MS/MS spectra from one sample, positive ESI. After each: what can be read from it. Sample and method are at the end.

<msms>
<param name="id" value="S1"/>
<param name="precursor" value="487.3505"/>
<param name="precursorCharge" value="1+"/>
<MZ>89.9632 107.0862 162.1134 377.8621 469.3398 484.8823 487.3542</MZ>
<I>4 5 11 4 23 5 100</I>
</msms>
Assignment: Ion formula probably C27H48N2NaO4+. Confidence 0.72. It comes off at 284 s.
Fragment ions: 487.3542 C27H48N2NaO4+ (precursor) | 469.3398 C27H46N2NaO3+ | 162.1134 C7H16NO3+ | 107.0862 C8H11+
Chance of each structure for C27H48N2O4 [M+Na]+: 0.16 CCCCCC(O)C=CC1CCC(=O)C1CCCCCCC(=O)NCCCN1CCOCC1 | 0.07 COCC1CCCN1C(=O)C(C)C1CCC2(C)CCC(NC(=O)CC(C)(C)C)C(C)C2C1O | 0.77 something else

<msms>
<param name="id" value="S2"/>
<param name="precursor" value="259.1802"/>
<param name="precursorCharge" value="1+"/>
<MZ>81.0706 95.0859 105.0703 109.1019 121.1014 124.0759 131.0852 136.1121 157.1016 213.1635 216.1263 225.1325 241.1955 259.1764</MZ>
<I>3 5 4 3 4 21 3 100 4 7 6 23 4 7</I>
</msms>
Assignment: Ion formula probably C16H23N2O+. Confidence 0.50. It comes off at 289 s.
Fragment ions: 136.1121 C9H14N+ | 124.0759 C7H10NO+ | 95.0859 C7H11+

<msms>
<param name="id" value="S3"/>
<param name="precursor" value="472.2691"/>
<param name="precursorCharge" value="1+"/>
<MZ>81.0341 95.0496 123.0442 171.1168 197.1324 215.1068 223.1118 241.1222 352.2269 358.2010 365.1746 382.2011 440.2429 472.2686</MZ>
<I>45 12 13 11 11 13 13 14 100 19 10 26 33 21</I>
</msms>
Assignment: Ion C27H38NO6+, likely [M+H]+ of C27H37NO6; structure open. Confidence 0.81. It comes off at 252 s.
Fragment ions: 472.2686 C27H38NO6+ (precursor) | 440.2429 C26H34NO5+ | 382.2011 C23H28NO4+ | 358.2010 C21H28NO4+ | 352.2269 C23H30NO2+ | 241.1222 C16H17O2+ | 223.1118 C16H15O+ | 215.1068 C14H15O2+ | 197.1324 C15H17+ | 171.1168 C13H15+ | 123.0442 C7H7O2+ | 95.0496 C6H7O+ | 81.0341 C5H5O+

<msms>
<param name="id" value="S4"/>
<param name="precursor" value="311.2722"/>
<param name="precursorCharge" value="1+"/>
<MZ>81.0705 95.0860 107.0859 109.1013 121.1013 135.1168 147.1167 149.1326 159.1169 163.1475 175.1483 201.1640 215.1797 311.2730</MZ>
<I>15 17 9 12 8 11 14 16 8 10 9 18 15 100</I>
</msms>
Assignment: By mass alone: 159.1169 C12H15+, 149.1326 C11H17+, 147.1167 C11H15+, 135.1168 C10H15+, 121.1013 C9H13+, 109.1013 C8H13+, 107.0859 C8H11+, 95.0860 C7H11+, 81.0705 C6H9+. Tentative formulas, best first: C23H35+ (91% of fragment height). It comes off at 293 s.

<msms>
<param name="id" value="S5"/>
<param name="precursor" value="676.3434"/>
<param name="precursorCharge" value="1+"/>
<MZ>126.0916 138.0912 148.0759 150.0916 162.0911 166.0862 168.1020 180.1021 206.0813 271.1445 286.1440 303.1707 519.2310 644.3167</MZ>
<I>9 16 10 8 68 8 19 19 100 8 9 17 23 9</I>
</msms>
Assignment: By mass alone: 150.0916 C9H12NO+, 126.0916 C7H12NO+. It comes off at 230 s.

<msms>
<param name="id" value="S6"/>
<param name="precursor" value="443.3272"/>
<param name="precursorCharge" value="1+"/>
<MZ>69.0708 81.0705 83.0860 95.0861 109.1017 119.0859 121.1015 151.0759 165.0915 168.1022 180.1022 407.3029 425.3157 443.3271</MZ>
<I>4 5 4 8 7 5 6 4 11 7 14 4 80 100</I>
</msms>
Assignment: Ion formula probably C27H43N2O3+. Confidence 0.86. It comes off at 284 s.
Fragment ions: 443.3271 C27H43N2O3+ (precursor) | 425.3157 C27H41N2O2+ | 180.1022 C10H14NO2+ | 168.1022 C9H14NO2+ | 165.0915 C10H13O2+ | 151.0759 C9H11O2+ | 121.1015 C9H13+ | 119.0859 C9H11+ | 109.1017 C8H13+ | 95.0861 C7H11+ | 83.0860 C6H11+ | 81.0705 C6H9+ | 69.0708 C5H9+
Chance of each structure for C27H42N2O3 [M+H]+: 0.05 CCOc1cnn(CC(=O)C2CCC3C4CCC5CC(C)(O)CCC5(C)C4CCC23C)c1 | 0.03 COCC12CCC(C)(O)CC1CCC1C3CCC(C(=O)Cn4cc(C)cn4)C3(C)CCC12 | 0.03 CC1(O)CCC2(C)C(CCCC3C2CCC2(C)C(C(=O)Cn4cc(CO)cn4)CCC32)C1 | 0.89 something else

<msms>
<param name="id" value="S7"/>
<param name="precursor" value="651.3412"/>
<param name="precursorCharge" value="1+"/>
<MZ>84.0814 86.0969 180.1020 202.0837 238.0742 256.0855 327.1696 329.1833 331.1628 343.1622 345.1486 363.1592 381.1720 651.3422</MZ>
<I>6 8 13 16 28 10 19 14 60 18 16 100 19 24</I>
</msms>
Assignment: By mass alone: 86.0969 C5H12N+, 84.0814 C5H10N+. It comes off at 217 s.

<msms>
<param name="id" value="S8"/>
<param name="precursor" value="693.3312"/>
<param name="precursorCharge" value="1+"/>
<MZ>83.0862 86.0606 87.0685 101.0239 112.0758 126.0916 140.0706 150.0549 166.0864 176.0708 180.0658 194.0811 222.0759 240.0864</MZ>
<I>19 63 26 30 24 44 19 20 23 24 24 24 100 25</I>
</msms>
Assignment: By mass alone: 140.0706 C7H10NO2+, 126.0916 C7H12NO+, 112.0758 C6H10NO+, 101.0239 C4H5O3+, 86.0606 C4H8NO+, 83.0862 C6H11+. It comes off at 216 s.

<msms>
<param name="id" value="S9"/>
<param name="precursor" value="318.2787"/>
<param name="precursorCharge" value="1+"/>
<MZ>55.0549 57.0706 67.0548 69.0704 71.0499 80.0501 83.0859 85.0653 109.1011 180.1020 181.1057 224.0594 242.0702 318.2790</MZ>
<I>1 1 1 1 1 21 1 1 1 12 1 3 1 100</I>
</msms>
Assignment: Ion formula probably C21H36NO+. Confidence 0.65. It comes off at 273 s.
Fragment ions: 318.2790 C21H36NO+ (precursor) | 83.0859 C6H11+ | 80.0501 C5H6N+ | 71.0499 C4H7O+ | 69.0704 C5H9+ | 57.0706 C4H9+

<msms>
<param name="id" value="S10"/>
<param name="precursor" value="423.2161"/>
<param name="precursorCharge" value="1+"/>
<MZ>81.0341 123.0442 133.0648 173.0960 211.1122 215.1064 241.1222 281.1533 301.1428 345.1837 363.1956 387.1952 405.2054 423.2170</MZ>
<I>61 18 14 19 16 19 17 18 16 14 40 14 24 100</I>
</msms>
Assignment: Ion formula probably C26H31O5+. Confidence 0.69. It comes off at 239 s.
Fragment ions: 423.2170 C26H31O5+ (precursor) | 405.2054 C26H29O4+ | 387.1952 C26H27O3+ | 363.1956 C24H27O3+ | 301.1428 C18H21O4+ | 281.1533 C19H21O2+ | 241.1222 C16H17O2+ | 215.1064 C14H15O2+ | 211.1122 C15H15O+ | 173.0960 C12H13O+ | 133.0648 C9H9O+ | 123.0442 C7H7O2+ | 81.0341 C5H5O+

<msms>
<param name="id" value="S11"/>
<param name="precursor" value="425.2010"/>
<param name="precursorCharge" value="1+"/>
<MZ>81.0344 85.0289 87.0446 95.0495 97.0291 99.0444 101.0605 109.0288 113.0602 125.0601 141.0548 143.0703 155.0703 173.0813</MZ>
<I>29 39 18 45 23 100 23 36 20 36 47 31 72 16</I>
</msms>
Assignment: Ion formula probably C18H33O11+. Confidence 0.71. It comes off at 261 s.
Fragment ions: 173.0813 C8H13O4+ | 155.0703 C8H11O3+ | 143.0703 C7H11O3+ | 141.0548 C7H9O3+ | 125.0601 C7H9O2+ | 113.0602 C6H9O2+ | 109.0288 C6H5O2+ | 101.0605 C5H9O2+ | 99.0444 C5H7O2+ | 97.0291 C5H5O2+ | 95.0495 C6H7O+ | 87.0446 C4H7O2+ | 85.0289 C4H5O2+ | 81.0344 C5H5O+

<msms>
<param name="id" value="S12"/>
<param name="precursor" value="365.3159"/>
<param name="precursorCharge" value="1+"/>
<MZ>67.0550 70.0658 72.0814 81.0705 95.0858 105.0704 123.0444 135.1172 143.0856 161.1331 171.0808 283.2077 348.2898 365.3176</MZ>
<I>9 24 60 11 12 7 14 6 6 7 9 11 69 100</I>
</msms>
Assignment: A weak lead: FA 18:3;O amide of putrescine, C22H40N2O2, [M+H]+. Confidence 0.81. It comes off at 238 s.
Fragment ions: 365.3176 C22H41N2O2+ (precursor) | 348.2898 C22H38NO2+ | 171.0808 C12H11O+ | 161.1331 C12H17+ | 143.0856 C11H11+ | 135.1172 C10H15+ | 123.0444 C7H7O2+ | 105.0704 C8H9+ | 95.0858 C7H11+ | 81.0705 C6H9+ | 72.0814 C4H10N+ | 70.0658 C4H8N+ | 67.0550 C5H7+

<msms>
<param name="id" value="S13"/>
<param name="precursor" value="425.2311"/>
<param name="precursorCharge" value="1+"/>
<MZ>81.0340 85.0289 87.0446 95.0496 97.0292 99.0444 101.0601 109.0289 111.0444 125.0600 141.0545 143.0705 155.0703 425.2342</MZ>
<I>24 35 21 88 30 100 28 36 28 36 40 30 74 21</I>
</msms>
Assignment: Tentative formulas, best first: C26H33O5+ (96% of fragment height); C18H37N2O7S+ (100% of fragment height). Assuming C26H33O5+: peaks explained: 155.0703 C8H11O3+, 143.0705 C7H11O3+, 141.0545 C7H9O3+, 125.0600 C7H9O2+, 111.0444 C6H7O2+, 109.0289 C6H5O2+, 101.0601 C5H9O2+, 99.0444 C5H7O2+, 97.0292 C5H5O2+, 95.0496 C6H7O+, 87.0446 C4H7O2+, 85.0289 C4H5O2+, 81.0340 C5H5O+. It comes off at 254 s.

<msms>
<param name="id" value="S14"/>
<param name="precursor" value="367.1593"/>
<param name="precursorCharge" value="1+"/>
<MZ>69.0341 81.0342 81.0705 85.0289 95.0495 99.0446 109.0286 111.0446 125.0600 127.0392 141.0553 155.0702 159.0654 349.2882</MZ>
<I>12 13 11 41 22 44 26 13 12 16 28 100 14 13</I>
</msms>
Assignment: Ion formula probably C15H27O10+. Confidence 0.88. It comes off at 257 s.
Fragment ions: 159.0654 C7H11O4+ | 155.0702 C8H11O3+ | 141.0553 C7H9O3+ | 127.0392 C6H7O3+ | 125.0600 C7H9O2+ | 111.0446 C6H7O2+ | 109.0286 C6H5O2+ | 99.0446 C5H7O2+ | 95.0495 C6H7O+ | 85.0289 C4H5O2+ | 81.0705 C6H9+ | 81.0342 C5H5O+ | 69.0341 C4H5O+

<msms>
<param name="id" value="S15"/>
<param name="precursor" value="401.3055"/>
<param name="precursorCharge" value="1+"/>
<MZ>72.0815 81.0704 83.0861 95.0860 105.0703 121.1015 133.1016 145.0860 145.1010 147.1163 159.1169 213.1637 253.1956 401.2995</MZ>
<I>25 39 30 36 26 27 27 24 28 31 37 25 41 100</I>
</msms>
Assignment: By mass alone: 159.1169 C12H15+, 145.1010 C11H13+, 145.0860 C7H13O3+, 133.1016 C10H13+, 121.1015 C9H13+, 105.0703 C8H9+, 95.0860 C7H11+, 83.0861 C6H11+, 81.0704 C6H9+, 72.0815 C4H10N+. It comes off at 228 s.

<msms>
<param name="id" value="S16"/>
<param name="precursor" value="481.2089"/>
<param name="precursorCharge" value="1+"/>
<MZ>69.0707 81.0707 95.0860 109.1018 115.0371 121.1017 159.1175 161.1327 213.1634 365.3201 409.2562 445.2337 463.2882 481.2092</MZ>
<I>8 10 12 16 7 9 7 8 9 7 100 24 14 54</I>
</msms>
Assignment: Losses from the precursor: HCl to 445.2337. By mass alone: 161.1327 C12H17+, 159.1175 C12H15+, 121.1017 C9H13+, 109.1018 C8H13+, 95.0860 C7H11+, 81.0707 C6H9+. It comes off at 283 s.

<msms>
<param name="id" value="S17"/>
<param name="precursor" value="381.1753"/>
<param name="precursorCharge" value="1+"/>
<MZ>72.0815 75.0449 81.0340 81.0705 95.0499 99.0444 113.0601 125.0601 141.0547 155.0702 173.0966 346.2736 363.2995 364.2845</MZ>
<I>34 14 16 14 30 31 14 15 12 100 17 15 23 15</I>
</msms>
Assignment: Ion formula probably C16H29O10+. Confidence 0.85. It comes off at 244 s.
Fragment ions: 173.0966 C12H13O+ | 155.0702 C8H11O3+ | 141.0547 C7H9O3+ | 125.0601 C7H9O2+ | 113.0601 C6H9O2+ | 99.0444 C5H7O2+ | 95.0499 C6H7O+ | 81.0705 C6H9+ | 81.0340 C5H5O+ | 75.0449 C3H7O2+

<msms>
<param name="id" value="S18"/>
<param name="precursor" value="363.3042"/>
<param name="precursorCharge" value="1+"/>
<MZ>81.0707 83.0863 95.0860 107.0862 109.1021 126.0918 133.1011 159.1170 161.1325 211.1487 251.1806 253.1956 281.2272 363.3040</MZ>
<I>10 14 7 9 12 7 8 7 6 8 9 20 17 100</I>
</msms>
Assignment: By mass alone: 161.1325 C12H17+, 159.1170 C12H15+, 133.1011 C10H13+, 126.0918 C7H12NO+, 109.1021 C8H13+, 107.0862 C8H11+, 95.0860 C7H11+, 83.0863 C6H11+, 81.0707 C6H9+. It comes off at 261 s.

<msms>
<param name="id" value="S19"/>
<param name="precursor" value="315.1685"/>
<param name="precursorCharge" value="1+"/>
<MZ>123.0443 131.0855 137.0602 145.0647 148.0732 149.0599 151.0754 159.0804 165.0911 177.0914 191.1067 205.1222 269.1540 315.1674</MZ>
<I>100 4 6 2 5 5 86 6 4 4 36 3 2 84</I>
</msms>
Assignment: By mass alone: 137.0602 C8H9O2+, 123.0443 C7H7O2+. It comes off at 267 s.

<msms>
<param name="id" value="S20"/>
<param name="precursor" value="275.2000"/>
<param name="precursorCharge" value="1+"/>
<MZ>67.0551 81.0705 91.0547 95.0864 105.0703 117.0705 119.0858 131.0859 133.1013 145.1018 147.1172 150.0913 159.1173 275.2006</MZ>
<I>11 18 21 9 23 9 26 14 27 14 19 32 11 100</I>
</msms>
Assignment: Composition C18H27O2+; not identified further. Confidence 1.00. It comes off at 247 s.
Fragment ions: 275.2006 C18H27O2+ (precursor) | 159.1173 C12H15+ | 147.1172 C11H15+ | 145.1018 C11H13+ | 133.1013 C10H13+ | 131.0859 C10H11+ | 119.0858 C9H11+ | 117.0705 C9H9+ | 105.0703 C8H9+ | 95.0864 C7H11+ | 91.0547 C7H7+ | 81.0705 C6H9+ | 67.0551 C5H7+

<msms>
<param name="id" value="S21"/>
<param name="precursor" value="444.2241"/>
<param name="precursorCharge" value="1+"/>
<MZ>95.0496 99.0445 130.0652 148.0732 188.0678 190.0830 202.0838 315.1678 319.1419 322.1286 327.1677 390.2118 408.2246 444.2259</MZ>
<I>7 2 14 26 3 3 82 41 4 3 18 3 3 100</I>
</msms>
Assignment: Ion formula probably C25H31N3NaO3+. Class: Indoles and derivatives. Confidence 0.89. It comes off at 252 s.
Fragment ions: 444.2259 C25H31N3NaO3+ (precursor) | 327.1677 C17H24N2NaO3+ | 319.1419 C18H20N2NaO2+ | 315.1678 C16H24N2NaO3+ | 202.0838 C10H13NNaO2+ | 148.0732 C7H11NNaO+ | 130.0652 C9H8N+ | 95.0496 C6H7O+

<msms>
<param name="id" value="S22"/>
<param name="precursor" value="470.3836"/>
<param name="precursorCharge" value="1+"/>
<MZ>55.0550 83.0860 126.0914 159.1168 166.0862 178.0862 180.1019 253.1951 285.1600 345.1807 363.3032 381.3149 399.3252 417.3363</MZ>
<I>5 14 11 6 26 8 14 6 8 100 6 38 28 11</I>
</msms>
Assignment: Ion formula probably C27H52NO5+. A better scan would help confirm this. Confidence 0.85. It comes off at 262 s.
Fragment ions: 417.3363 C27H45O3+ | 399.3252 C27H43O2+ | 381.3149 C27H41O+ | 253.1951 C19H25+ | 180.1019 C10H14NO2+ | 178.0862 C10H12NO2+ | 166.0862 C9H12NO2+ | 159.1168 C12H15+ | 83.0860 C6H11+ | 55.0550 C4H7+

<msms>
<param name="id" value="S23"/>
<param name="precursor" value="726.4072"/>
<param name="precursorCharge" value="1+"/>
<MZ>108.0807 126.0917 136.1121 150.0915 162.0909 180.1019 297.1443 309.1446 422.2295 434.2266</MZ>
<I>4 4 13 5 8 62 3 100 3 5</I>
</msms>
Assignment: By mass alone: 150.0915 C9H12NO+, 136.1121 C9H14N+. It comes off at 241 s.

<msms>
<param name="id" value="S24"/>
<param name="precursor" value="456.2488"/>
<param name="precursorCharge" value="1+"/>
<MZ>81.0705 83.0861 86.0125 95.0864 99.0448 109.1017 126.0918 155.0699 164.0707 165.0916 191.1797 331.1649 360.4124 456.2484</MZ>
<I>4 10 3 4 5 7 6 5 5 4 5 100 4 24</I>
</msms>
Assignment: Ion formula probably C25H34N3O5+. Confidence 0.78. It comes off at 259 s.
Fragment ions: 456.2484 C25H34N3O5+ (precursor) | 331.1649 C18H23N2O4+ | 191.1797 C14H23+ | 165.0916 C10H13O2+ | 164.0707 C9H10NO2+ | 155.0699 C8H11O3+ | 126.0918 C7H12NO+ | 109.1017 C8H13+ | 99.0448 C5H7O2+ | 83.0861 C6H11+

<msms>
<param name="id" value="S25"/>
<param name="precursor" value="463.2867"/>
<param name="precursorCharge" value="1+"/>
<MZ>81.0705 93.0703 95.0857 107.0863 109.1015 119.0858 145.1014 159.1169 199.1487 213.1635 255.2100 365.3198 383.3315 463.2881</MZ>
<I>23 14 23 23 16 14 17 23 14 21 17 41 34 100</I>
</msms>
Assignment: Ion C27H43O4S+, likely [M+H-2H2O]+ of C27H46O6S; structure open. Confidence 0.89. It comes off at 267 s.
Fragment ions: 463.2881 C27H43O4S+ (precursor) | 383.3315 C27H43O+ | 365.3198 C27H41+ | 213.1635 C16H21+ | 199.1487 C15H19+ | 159.1169 C12H15+ | 145.1014 C11H13+ | 119.0858 C9H11+ | 109.1015 C8H13+ | 107.0863 C8H11+ | 95.0857 C7H11+ | 93.0703 C7H9+ | 81.0705 C6H9+

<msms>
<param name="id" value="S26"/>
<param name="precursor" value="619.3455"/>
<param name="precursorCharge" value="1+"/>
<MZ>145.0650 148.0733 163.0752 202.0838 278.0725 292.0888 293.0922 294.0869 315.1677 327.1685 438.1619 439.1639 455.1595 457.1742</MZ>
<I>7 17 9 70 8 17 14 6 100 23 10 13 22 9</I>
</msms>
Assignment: Likely Stercobilinogen, CCC1C(=O)NC(Cc2[nH]c(Cc3[nH]c(CC4NC(=O)C(C)C4CC)c(C)c3CCC(=O)O)c(CCC(=O)O)c2C)C1C (C33H48N4O6, [M+Na]+). A better scan would help confirm this. Confidence 0.71. It comes off at 279 s.
Fragment ions: 327.1685 C17H24N2NaO3+ | 293.0922 C17H13N2O3+ | 292.0888 C22H12O+• | 202.0838 C10H13NNaO2+ | 163.0752 C10H11O2+ | 148.0733 C7H11NNaO+ | 145.0650 C10H9O+
Chance of each structure for C33H48N4O6 [M+Na]+: 0.71 Stercobilinogen, CCC1C(=O)NC(Cc2[nH]c(Cc3[nH]c(CC4NC(=O)C(C)C4CC)c(C)c3CCC(=O)O)c(CCC(=O)O)c2C)C1C | 0.29 something else

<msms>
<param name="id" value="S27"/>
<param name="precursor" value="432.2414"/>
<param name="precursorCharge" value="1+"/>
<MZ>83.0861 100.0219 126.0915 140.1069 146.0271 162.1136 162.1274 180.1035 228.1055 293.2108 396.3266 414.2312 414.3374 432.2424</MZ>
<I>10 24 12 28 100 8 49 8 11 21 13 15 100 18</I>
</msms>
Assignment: Ion C21H38NO6S+, likely [M+H]+ of C21H37NO6S; structure open. A better scan would help confirm this. Confidence 0.82. It comes off at 224 s.
Fragment ions: 432.2424 C21H38NO6S+ (precursor) | 414.2312 C21H36NO5S+ | 293.2108 C18H29O3+ | 228.1055 C11H18NO2S+ | 162.1274 C11H16N+ | 162.1136 C7H16NO3+ | 146.0271 C5H8NO2S+ | 140.1069 C8H14NO+ | 126.0915 C7H12NO+ | 100.0219 C4H6NS+ | 83.0861 C6H11+
Chance of each structure for C21H37NO6S [M+H]+: 0.10 CCCCCC(O)C(C=CC(=O)CCCCCCCC(=O)O)SCC(N)C(=O)O (in silico) | 0.06 CCCCCC1OC1C(CC(=O)CCCCCCCC(=O)O)SCC(N)C(=O)O (in silico) | 0.84 something else

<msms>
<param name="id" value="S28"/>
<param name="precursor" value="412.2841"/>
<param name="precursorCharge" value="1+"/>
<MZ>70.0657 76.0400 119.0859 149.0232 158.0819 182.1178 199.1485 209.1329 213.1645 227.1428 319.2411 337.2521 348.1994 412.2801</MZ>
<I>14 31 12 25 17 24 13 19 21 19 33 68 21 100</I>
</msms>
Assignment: Losses from the precursor: C2H5NO2 to 337.2521. By mass alone: 158.0819 C7H12NO3+, 119.0859 C9H11+, 76.0400 C2H6NO2+, 70.0657 C4H8N+. It comes off at 234 s.

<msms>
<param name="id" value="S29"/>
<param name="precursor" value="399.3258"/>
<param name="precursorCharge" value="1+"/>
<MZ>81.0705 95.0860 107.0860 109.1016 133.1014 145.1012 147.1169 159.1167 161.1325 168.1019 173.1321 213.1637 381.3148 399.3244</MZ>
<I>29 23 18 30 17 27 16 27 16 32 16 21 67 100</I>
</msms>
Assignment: By mass alone: 173.1321 C13H17+, 161.1325 C12H17+, 159.1167 C12H15+, 147.1169 C11H15+, 145.1012 C11H13+, 133.1014 C10H13+, 109.1016 C8H13+, 107.0860 C8H11+, 95.0860 C7H11+, 81.0705 C6H9+. It comes off at 229 s.

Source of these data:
Organism: Homo sapiens
MS platform: Q Exactive
Study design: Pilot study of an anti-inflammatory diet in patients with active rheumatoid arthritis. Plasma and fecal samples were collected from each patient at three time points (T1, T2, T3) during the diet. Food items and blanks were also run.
Run details: treatment: anti-inflammatory diet; extract: methanol-water (1:1); method: C18 reverse phase, ESI positive, Q Exactive; material: feces; time: visit T1; clinical group: rheumatoid arthritis
Dataset: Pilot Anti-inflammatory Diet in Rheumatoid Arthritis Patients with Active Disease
Keywords: rheumatoid arthritis, diet
MassIVE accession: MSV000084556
